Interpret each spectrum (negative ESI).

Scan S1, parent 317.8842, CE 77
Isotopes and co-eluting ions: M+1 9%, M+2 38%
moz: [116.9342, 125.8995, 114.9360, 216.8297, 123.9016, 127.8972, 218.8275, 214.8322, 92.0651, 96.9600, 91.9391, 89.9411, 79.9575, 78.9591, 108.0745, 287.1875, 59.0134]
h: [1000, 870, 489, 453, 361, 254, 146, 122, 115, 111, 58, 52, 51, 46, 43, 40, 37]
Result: Likely inorganic or metal-containing ion. tR 4.5 min.

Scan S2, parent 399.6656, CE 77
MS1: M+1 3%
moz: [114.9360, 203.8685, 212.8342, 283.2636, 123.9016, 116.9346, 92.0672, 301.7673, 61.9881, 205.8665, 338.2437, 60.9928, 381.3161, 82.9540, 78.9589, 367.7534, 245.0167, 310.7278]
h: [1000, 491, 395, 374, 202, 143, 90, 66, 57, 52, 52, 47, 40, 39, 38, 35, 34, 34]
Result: Likely inorganic or metal-containing ion. tR 4.5 min.

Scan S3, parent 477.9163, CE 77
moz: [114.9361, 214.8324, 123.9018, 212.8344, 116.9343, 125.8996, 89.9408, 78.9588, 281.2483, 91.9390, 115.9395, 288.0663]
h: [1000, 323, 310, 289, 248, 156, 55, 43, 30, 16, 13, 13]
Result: Likely inorganic or metal-containing ion. tR 4.3 min.

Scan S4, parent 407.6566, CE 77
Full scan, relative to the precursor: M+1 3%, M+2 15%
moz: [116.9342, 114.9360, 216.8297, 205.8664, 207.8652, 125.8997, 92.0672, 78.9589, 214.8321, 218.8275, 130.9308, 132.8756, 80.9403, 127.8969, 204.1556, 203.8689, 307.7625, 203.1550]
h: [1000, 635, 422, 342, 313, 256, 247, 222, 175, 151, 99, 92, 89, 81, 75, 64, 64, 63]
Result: Likely inorganic or metal-containing ion. tR 4.3 min.

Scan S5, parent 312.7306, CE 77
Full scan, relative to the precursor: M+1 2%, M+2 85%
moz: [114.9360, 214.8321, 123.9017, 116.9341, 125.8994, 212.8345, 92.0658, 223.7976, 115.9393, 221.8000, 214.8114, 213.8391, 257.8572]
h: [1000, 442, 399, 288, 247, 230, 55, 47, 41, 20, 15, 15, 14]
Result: Likely inorganic or metal-containing ion. tR 4.3 min.

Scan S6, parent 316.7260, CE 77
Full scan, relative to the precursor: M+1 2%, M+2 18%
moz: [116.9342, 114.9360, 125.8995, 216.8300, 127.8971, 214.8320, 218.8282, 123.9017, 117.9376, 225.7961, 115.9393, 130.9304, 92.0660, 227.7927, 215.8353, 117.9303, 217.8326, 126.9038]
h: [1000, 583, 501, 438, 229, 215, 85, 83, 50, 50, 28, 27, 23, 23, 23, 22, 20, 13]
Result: Likely inorganic or metal-containing ion. tR 4.3 min.

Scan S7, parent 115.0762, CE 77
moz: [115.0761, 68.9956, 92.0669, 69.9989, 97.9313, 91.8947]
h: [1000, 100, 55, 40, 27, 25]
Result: Ion formula probably C6H11O2-. The spectrum may be mixed. tR 4.4 min.

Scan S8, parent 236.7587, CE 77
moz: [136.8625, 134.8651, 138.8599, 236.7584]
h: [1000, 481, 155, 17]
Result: Likely inorganic or metal-containing ion. tR 4.4 min.

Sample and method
Mass spectrometer: Thermo Q Exactive Orbitrap
This injection: run type: pooled QC; method: MS/MS negative mode; chromatography: HILIC; SeQuant ZIC-pHILIC (150 x 4.2 mm, 5 um); material: Cultured cells
Dataset: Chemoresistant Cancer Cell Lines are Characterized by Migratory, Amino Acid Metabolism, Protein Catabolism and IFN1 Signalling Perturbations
